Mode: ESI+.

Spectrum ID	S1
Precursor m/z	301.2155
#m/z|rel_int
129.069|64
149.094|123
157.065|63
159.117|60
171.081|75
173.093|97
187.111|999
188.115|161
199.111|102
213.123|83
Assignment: C20H29O2+; most likely C20H28O2 as [M+H]+. No structure assigned. Likely class: Prenol lipids. It comes off at 6.9 min.
Possible structures for C20H28O2 [M+H]+ (probability): 7-oxodehydroabietinol, CC(C)c1ccc2c(c1)C(=O)CC1C(C)(CO)CCCC21C 0.24; other 0.76
Peak assignments: 129.069 C10H9+ loss of C10H20O2; 149.094 C10H13O+ loss of C10H16O; 187.111 C13H15O+ loss of C7H14O; 199.111 C14H15O+ loss of C6H14O

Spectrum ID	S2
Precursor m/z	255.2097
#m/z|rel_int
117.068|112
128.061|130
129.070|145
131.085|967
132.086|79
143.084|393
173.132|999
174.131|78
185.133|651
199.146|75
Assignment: Tentative composition C19H27+. This spectrum alone may not be enough to confirm it. It comes off at 7.1 min.
Peak assignments: 128.061 C10H8+•; 131.085 C10H11+ loss of C9H16; 173.132 C13H17+ loss of C6H10; 199.146 C15H19+ loss of C4H8

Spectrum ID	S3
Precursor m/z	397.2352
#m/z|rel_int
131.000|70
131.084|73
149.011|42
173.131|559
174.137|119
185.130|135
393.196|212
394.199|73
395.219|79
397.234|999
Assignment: C23H34NaO4+; most likely C23H34O4 as [M+Na]+. No structure assigned. It comes off at 7.1 min.
Possible structures for C23H34O4 [M+Na]+ (probability): Calcitroate, C=C1C(=CC=C2CCCC3(C)C2CCC3C(C)CC(=O)O)CC(O)CC1O 0.23; Digitoxigenin, CC12CCC(O)CC1CCC1C2CCC2(C)C(C3=CC(=O)OC3)CCC12O 0.09; CC1(C2CC=C3C4CC(O)C56CC5CCC6(C)C4CC(O)C32C)OCCO1 0.05; other 0.63
Peak assignments: 131.084 C10H11+; 173.131 C13H17+; 397.234 C23H34NaO4+ precursor

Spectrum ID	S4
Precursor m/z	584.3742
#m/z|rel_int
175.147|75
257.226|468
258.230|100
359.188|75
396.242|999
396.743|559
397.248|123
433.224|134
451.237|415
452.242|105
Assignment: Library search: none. No confident formula. It comes off at 7.6 min.

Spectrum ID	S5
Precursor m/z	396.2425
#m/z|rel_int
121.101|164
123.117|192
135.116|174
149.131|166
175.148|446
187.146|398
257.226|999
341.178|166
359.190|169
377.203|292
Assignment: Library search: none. No confident formula. Fragments with one fitting formula: 135.116 C10H15+, 121.101 C9H13+. It comes off at 7.6 min.

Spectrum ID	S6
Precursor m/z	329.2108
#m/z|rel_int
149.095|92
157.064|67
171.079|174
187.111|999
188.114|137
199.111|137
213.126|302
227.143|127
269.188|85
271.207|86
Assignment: [M+H]+ of C21H28O3; best candidate, uncertain: methyl 7-oxodehydroabietate, COC(=O)C1(C)CCCC2(C)c3ccc(C(C)C)cc3C(=O)CC12. Likely class: Prenol lipids. It comes off at 7.7 min.
Possible structures for C21H28O3 [M+H]+ (probability): methyl 7-oxodehydroabietate, COC(=O)C1(C)CCCC2(C)c3ccc(C(C)C)cc3C(=O)CC12 0.53; Cc1c(C(C)C)ccc2c1C(=O)CC1C(C)(C(=O)O)CCCC21C 0.04; other 0.43
Peak assignments: 149.095 C10H13O+ loss of C11H16O2; 157.064 C11H9O+ loss of C10H20O2; 171.079 C12H11O+ loss of C9H18O2; 187.111 C13H15O+ loss of C8H14O2; 199.111 C14H15O+ loss of C7H14O2; 213.126 C15H17O+ loss of C6H12O2; 227.143 C16H19O+ loss of C5H10O2; 269.188 C19H25O+ loss of C2H4O2

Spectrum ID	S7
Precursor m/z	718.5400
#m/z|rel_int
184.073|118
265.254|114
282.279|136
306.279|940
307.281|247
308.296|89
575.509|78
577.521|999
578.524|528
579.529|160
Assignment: The ion is C39H77NO8P+. Likely class: Glycerophospholipids. It comes off at 8.3 min.
Peak assignments: 184.073 C5H15NO4P+; 282.279 C18H36NO+; 306.279 C20H36NO+; 578.524 C33H73NO4P+ loss of C6H4O4

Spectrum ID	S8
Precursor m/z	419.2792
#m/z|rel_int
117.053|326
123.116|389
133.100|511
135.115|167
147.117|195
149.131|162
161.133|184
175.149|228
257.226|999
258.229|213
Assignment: C25H39O5+; most likely C25H38O5 as [M+H]+. No structure assigned. Likely class: Prenol lipids. It comes off at 8.3 min.
Peak assignments: 123.116 C9H15+; 133.100 C10H13+; 147.117 C11H15+; 149.131 C11H17+; 257.226 C19H29+ loss of C6H10O5

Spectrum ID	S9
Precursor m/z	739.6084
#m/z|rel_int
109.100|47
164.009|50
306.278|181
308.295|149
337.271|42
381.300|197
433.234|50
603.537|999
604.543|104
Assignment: Tentative composition C42H84NaO8+. A better scan would help confirm this. It comes off at 9.2 min.

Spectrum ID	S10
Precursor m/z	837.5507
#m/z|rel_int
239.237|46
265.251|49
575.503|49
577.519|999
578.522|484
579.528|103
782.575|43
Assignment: The ion is C43H82O13P+. It comes off at 9.5 min.

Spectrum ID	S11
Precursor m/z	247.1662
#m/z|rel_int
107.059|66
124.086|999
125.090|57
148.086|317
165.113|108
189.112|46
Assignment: Tentative composition C12H19N6+. It comes off at 13.2 min.
Peak assignments: 107.059 C6H7N2+ loss of C6H12N4; 124.086 C6H10N3+ loss of C6H9N3; 148.086 C8H10N3+ loss of C4H9N3; 165.113 C8H13N4+ loss of C4H6N2; 189.112 C10H13N4+ loss of C2H6N2

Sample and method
Source given for the study: food metagenome
MS platform: maXis
Preparation in this study: Ethanol extraction of food; C18 reversed-phase UHPLC, Bruker maXis Impact QTOF, positive polarity LC-MS/MS.
Sample metadata: material: Chewing_gum_sugared; method: C18 RP-UHPLC, positive mode, maXis Impact; extract: ethanol
Data set: GFOP - Food - Plate23 candy complex
Keywords: Global FoodOmics, GFOP, food, candy, complex foods, metabolome
